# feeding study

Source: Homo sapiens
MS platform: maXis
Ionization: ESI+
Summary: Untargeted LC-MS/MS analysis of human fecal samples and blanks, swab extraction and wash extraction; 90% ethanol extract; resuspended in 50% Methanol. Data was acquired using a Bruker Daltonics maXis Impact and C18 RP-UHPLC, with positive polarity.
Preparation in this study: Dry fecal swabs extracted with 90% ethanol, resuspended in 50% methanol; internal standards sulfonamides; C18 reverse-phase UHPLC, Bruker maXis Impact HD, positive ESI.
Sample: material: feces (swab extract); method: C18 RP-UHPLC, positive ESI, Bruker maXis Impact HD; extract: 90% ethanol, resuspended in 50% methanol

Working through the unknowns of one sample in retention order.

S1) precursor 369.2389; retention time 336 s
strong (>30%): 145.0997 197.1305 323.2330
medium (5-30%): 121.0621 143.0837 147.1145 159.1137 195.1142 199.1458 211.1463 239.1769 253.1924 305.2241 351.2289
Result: Ion formula probably C24H33O3+. This ion alone may not settle the call.
Peak formulas, by exact mass: 121.0621 C8H9O+; 143.0837 C11H11+; 145.0997 C11H13+; 147.1145 C11H15+; 159.1137 C12H15+; 195.1142 C15H15+; 197.1305 C15H17+; 199.1458 C15H19+; 211.1463 C16H19+; 239.1769 C18H23+; 253.1924 C19H25+; 305.2241 C23H29+; 323.2330 C23H31O+; 351.2289 C24H31O2+

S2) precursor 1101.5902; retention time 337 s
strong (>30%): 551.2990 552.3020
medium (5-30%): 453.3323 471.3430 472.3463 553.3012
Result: Ion formula probably C60H93O14S2+. Some main peaks are unassigned, so the spectrum may be mixed.

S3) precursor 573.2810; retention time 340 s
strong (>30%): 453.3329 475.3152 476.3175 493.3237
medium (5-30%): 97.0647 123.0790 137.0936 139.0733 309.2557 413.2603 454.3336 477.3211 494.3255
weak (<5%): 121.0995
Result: Ion C30H46NaO7S+, likely [M+Na]+ of C30H46O7S; structure open.
Peak formulas, by exact mass: 97.0647 C6H9O+; 413.2603 C24H38NaO4+; 453.3329 C28H46NaO3+; 475.3152 C30H44NaO3+; 493.3237 C30H46NaO4+

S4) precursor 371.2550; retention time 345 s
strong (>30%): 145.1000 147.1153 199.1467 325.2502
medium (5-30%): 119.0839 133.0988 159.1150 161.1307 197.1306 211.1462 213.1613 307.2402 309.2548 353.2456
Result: Ion formula probably C24H35O3+. A better scan would help confirm this.
Peak formulas, by exact mass: 119.0839 C9H11+; 133.0988 C10H13+; 145.1000 C11H13+; 147.1153 C11H15+; 159.1150 C12H15+; 161.1307 C12H17+; 197.1306 C15H17+; 199.1467 C15H19+; 211.1462 C16H19+; 213.1613 C16H21+; 307.2402 C23H31+; 309.2548 C23H33+; 325.2502 C23H33O+; 353.2456 C24H33O2+

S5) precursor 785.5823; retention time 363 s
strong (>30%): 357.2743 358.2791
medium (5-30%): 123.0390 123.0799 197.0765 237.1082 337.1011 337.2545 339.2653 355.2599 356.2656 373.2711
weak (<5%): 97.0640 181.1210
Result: Ion formula probably C48H81O8+. A better scan would help confirm this.
Structure candidates for C24H40O4 [2M+H]+, most likely first: Deoxycholic acid, CC(CCC(=O)O)C1CCC2C3CCC4CC(O)CCC4(C)C3CC(O)C12C: 30%; ChenoDeoxyCholic acid, CC(CCC(=O)O)C1CCC2C3C(O)CC4CC(O)CCC4(C)C3CCC12C: 11%; Hyodeoxycholic acid, CC(CCC(=O)O)C1CCC2C3CC(O)C4CC(O)CCC4(C)C3CCC12C: 4%; CC(CCC(=O)O)C1CCC2C3CCC4CC(O)CCC4(C)C3C(O)CC12C: 3%; 1beta,3alpha-Dihydroxy-5beta-cholan-24-oic Acid, CC(CCC(=O)O)C1CCC2C3CCC4CC(O)CC(O)C4(C)C3CCC12C: 3%; none of these: 49%
Peak formulas, by exact mass: 97.0640 C6H9O+; 181.1210 C11H17O2+; 237.1082 C13H17O4+; 337.2545 C17H37O6+; 339.2653 C24H35O+; 355.2599 C24H35O2+; 357.2743 C24H37O2+; 373.2711 C24H37O3+

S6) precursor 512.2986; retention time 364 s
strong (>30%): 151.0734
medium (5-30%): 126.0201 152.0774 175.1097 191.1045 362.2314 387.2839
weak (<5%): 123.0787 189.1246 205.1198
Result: Ion C27H46NO6S+, likely [M+H]+ of C27H45NO6S; structure open.
Structure candidates for C27H45NO6S [M+H]+, most likely first: Cc1c(O)cc2c(c1C)OC(C)(CCCC(C)CCCC(C)CCC(=O)NCCS(=O)(=O)O)CC2 (in silico): 17%; none of these: 83%
Peak formulas, by exact mass: 126.0201 C2H8NO3S+; 151.0734 C9H11O2+; 175.1097 C12H15O+; 189.1246 C13H17O+; 191.1045 C12H15O2+; 205.1198 C13H17O2+; 387.2839 C25H39O3+

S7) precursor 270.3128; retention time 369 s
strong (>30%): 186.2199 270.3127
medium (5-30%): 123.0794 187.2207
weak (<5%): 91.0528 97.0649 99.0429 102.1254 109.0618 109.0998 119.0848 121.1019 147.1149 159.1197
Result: Ion formula probably C18H40N+. A better scan would help confirm this.
Peak formulas, by exact mass: 102.1254 C6H16N+; 186.2199 C12H28N+; 270.3127 precursor

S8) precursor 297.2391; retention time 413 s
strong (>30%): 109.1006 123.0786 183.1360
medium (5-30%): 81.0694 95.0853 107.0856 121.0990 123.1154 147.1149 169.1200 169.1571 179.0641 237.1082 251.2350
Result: Ion formula probably C18H33O3+. A better scan would help confirm this.
Peak formulas, by exact mass: 81.0694 C6H9+; 95.0853 C7H11+; 107.0856 C8H11+; 109.1006 C8H13+; 121.0990 C9H13+; 123.1154 C9H15+; 147.1149 C11H15+; 169.1200 C10H17O2+; 169.1571 C11H21O+; 183.1360 C11H19O2+; 251.2350 C17H31O+

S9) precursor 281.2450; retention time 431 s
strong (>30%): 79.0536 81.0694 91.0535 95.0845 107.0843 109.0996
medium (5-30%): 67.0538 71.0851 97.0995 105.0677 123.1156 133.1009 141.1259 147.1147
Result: A weak lead: FA 18:1;O, C18H34O3, [M+H-H2O]+.
Peak formulas, by exact mass: 67.0538 C5H7+; 71.0851 C5H11+; 79.0536 C6H7+; 81.0694 C6H9+; 91.0535 C7H7+; 95.0845 C7H11+; 97.0995 C7H13+; 105.0677 C8H9+; 107.0843 C8H11+; 109.0996 C8H13+; 123.1156 C9H15+; 133.1009 C10H13+; 141.1259 C9H17O+; 147.1147 C11H15+

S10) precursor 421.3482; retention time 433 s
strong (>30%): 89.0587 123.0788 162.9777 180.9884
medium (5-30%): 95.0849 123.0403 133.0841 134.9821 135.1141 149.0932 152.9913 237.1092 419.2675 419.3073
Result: Ion formula probably C23H49O6+. A better scan would help confirm this. Some main peaks are unassigned, so the spectrum may be mixed.

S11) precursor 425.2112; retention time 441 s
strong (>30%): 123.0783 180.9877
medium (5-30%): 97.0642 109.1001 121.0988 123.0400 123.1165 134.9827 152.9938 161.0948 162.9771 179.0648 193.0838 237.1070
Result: Ion formula probably C20H34NaO8+. A better scan would help confirm this.
Peak formulas, by exact mass: 97.0642 C6H9O+; 109.1001 C8H13+; 123.0400 C5H8NaO2+; 123.1165 C9H15+; 161.0948 C11H13O+; 179.0648 C8H12NaO3+; 237.1070 C11H18NaO4+

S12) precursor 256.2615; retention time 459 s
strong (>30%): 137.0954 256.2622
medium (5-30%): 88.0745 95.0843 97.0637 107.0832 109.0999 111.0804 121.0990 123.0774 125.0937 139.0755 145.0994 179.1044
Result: Ion formula probably C16H34NO+. A better scan would help confirm this.

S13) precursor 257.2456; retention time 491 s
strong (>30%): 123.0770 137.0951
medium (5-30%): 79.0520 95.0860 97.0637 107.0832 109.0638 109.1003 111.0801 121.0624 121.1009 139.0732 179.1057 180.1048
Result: Ion C16H33O2+, likely [M+H]+ of C16H32O2; structure open.

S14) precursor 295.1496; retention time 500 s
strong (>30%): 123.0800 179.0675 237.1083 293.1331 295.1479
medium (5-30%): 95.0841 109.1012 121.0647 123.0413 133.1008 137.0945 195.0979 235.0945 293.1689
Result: Ion formula probably C16H23O5+. This spectrum alone may not be enough to confirm it.
Peak formulas, by exact mass: 95.0841 C7H11+; 109.1012 C8H13+; 121.0647 C8H9O+; 123.0413 C7H7O2+; 133.1008 C10H13+; 137.0945 C9H13O+; 179.0675 C10H11O3+; 195.0979 C11H15O3+; 235.0945 C13H15O4+; 237.1083 C13H17O4+

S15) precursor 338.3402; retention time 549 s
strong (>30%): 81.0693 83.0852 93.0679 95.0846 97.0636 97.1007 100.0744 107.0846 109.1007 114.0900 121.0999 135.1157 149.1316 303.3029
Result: Ion C22H44NO+, likely [M+H]+ of C22H43NO; structure open. Likely class: Fatty Acyls.
Peak formulas, by exact mass: 81.0693 C6H9+; 83.0852 C6H11+; 93.0679 C7H9+; 95.0846 C7H11+; 97.0636 C6H9O+; 97.1007 C7H13+; 100.0744 C5H10NO+; 107.0846 C8H11+; 109.1007 C8H13+; 114.0900 C6H12NO+; 121.0999 C9H13+; 135.1157 C10H15+; 149.1316 C11H17+; 303.3029 C22H39+

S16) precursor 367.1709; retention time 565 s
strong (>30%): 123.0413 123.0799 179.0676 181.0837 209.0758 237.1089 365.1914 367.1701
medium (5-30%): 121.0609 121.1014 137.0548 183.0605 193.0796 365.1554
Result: Ion formula probably C17H28NaO7+. This spectrum alone may not be enough to confirm it.
Peak formulas, by exact mass: 121.0609 C6H10NaO+; 121.1014 C9H13+; 137.0548 C6H10NaO2+; 183.0605 C7H12NaO4+; 209.0758 C9H14NaO4+; 367.1701 precursor

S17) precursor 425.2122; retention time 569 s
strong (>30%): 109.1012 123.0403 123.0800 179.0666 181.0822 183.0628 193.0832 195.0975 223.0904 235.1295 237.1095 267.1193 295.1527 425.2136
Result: Ion C20H34NaO8+, likely [M+Na]+ of C20H34O8; structure open.
Peak formulas, by exact mass: 109.1012 C8H13+; 123.0403 C5H8NaO2+; 179.0666 C8H12NaO3+; 181.0822 C8H14NaO3+; 195.0975 C9H16NaO3+; 223.0904 C10H16NaO4+; 425.2136 precursor

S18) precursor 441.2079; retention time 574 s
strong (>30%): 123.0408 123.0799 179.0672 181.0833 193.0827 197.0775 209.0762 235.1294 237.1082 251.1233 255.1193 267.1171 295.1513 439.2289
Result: Ion formula probably C20H34NaO9+. A better scan would help confirm this.
Peak formulas, by exact mass: 123.0408 C5H8NaO2+; 209.0762 C9H14NaO4+; 267.1171 C12H20NaO5+

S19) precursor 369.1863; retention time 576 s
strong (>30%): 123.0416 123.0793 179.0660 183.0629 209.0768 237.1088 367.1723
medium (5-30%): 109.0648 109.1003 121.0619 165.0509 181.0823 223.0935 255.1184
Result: Ion formula probably C17H30NaO7+. A better scan would help confirm this.
Peak formulas, by exact mass: 109.0648 C7H9O+; 109.1003 C8H13+; 121.0619 C6H10NaO+; 165.0509 C7H10NaO3+; 179.0660 C8H12NaO3+; 181.0823 C8H14NaO3+; 209.0768 C9H14NaO4+; 223.0935 C10H16NaO4+; 237.1088 C11H18NaO4+

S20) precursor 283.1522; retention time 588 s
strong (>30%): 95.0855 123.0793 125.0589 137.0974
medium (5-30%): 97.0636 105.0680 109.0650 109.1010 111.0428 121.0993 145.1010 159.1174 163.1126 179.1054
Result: Ion C15H23O5+, likely [M+H]+ of C15H22O5; structure open.
Structure candidates for C15H22O5 [M+H]+, most likely first: artemisinin, CC1CCC2C(C)C(=O)OC3OC4(C)CCC1C32OO4: 11%; CC1CCC23OOC(C)(O2)C2OC3(C1)C(C)C(=O)C2C: 6%; CC12CC3OC4CCC(=O)OC4CC3OC1CCCO2: 3%; none of these: 80%
Peak formulas, by exact mass: 95.0855 C7H11+; 97.0636 C6H9O+; 105.0680 C8H9+; 109.0650 C7H9O+; 109.1010 C8H13+; 111.0428 C6H7O2+; 121.0993 C9H13+; 125.0589 C7H9O2+; 145.1010 C11H13+; 159.1174 C12H15+; 179.1054 C11H15O2+

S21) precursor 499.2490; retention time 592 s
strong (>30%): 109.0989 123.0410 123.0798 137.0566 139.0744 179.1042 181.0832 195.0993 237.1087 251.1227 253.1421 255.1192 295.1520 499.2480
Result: Ion formula probably C23H40NaO10+.
Peak formulas, by exact mass: 123.0410 C5H8NaO2+; 137.0566 C6H10NaO2+; 139.0744 C8H11O2+; 251.1227 C12H20NaO4+; 499.2480 precursor

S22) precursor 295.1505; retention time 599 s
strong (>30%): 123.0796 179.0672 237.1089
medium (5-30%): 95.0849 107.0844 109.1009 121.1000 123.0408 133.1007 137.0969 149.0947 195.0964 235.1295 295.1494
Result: Ion formula probably C14H24NaO5+. A better scan would help confirm this.
Peak formulas, by exact mass: 95.0849 C7H11+; 107.0844 C8H11+; 109.1009 C8H13+; 121.1000 C9H13+; 123.0408 C5H8NaO2+; 133.1007 C10H13+; 137.0969 C9H13O+; 149.0947 C10H13O+; 179.0672 C8H12NaO3+; 195.0964 C9H16NaO3+; 235.1295 C12H20NaO3+; 295.1494 precursor

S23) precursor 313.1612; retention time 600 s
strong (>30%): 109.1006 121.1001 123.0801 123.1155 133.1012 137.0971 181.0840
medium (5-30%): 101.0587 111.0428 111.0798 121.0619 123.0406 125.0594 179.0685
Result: Ion formula probably C14H26NaO6+. This ion alone may not settle the call.
Peak formulas, by exact mass: 101.0587 C5H9O2+; 109.1006 C8H13+; 111.0428 C6H7O2+; 111.0798 C7H11O+; 121.0619 C6H10NaO+; 121.1001 C9H13+; 123.0406 C5H8NaO2+; 123.1155 C9H15+; 125.0594 C7H9O2+; 133.1012 C10H13+; 179.0685 C8H12NaO3+; 181.0840 C8H14NaO3+

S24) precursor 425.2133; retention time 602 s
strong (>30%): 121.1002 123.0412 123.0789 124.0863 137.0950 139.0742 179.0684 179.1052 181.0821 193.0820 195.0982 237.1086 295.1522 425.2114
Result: Ion C20H34NaO8+, likely [M+Na]+ of C20H34O8; structure open. A better scan would help confirm this.
Peak formulas, by exact mass: 121.1002 C9H13+; 137.0950 C9H13O+; 139.0742 C8H11O2+; 179.1052 C11H15O2+; 181.0821 C8H14NaO3+; 193.0820 C9H14NaO3+; 425.2114 precursor

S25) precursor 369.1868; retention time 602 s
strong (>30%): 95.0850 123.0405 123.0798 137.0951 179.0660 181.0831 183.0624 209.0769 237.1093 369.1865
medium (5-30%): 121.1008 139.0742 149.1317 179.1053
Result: Ion formula probably C17H30NaO7+. This ion alone may not settle the call.
Peak formulas, by exact mass: 95.0850 C7H11+; 121.1008 C9H13+; 123.0405 C5H8NaO2+; 137.0951 C9H13O+; 139.0742 C8H11O2+; 149.1317 C11H17+; 179.0660 C8H12NaO3+; 179.1053 C11H15O2+; 209.0769 C9H14NaO4+; 237.1093 C11H18NaO4+; 369.1865 precursor

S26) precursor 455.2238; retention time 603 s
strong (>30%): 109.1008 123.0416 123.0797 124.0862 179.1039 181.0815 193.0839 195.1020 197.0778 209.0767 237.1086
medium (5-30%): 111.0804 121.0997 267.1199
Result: Ion C21H36NaO9+, likely [M+Na]+ of C21H36O9; structure open. A better scan would help confirm this.
Peak formulas, by exact mass: 109.1008 C8H13+; 111.0804 C7H11O+; 181.0815 C8H14NaO3+; 195.1020 C11H15O3+; 209.0767 C9H14NaO4+

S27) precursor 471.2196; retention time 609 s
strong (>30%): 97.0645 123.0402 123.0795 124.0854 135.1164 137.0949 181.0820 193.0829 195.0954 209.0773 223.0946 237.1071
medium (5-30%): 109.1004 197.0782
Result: Ion formula probably C21H36NaO10+. A better scan would help confirm this.
Peak formulas, by exact mass: 97.0645 C6H9O+; 109.1004 C8H13+; 123.0402 C5H8NaO2+; 135.1164 C10H15+; 137.0949 C9H13O+; 181.0820 C8H14NaO3+; 195.0954 C9H16NaO3+; 237.1071 C11H18NaO4+

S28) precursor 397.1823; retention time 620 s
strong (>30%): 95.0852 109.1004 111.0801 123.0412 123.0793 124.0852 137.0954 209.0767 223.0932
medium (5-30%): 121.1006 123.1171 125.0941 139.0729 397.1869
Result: Ion formula probably C18H30NaO8+. A better scan would help confirm this.
Peak formulas, by exact mass: 95.0852 C7H11+; 109.1004 C8H13+; 111.0801 C7H11O+; 121.1006 C9H13+; 123.1171 C9H15+; 137.0954 C9H13O+; 209.0767 C9H14NaO4+

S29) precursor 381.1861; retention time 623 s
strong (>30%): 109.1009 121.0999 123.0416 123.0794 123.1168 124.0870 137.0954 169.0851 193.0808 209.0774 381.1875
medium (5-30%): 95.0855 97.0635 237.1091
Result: Ion C18H30NaO7+, likely [M+Na]+ of C18H30O7; structure open. A better scan would help confirm this.
Peak formulas, by exact mass: 95.0855 C7H11+; 109.1009 C8H13+; 121.0999 C9H13+; 123.1168 C9H15+; 137.0954 C9H13O+; 169.0851 C9H13O3+; 193.0808 C9H14NaO3+; 381.1875 precursor
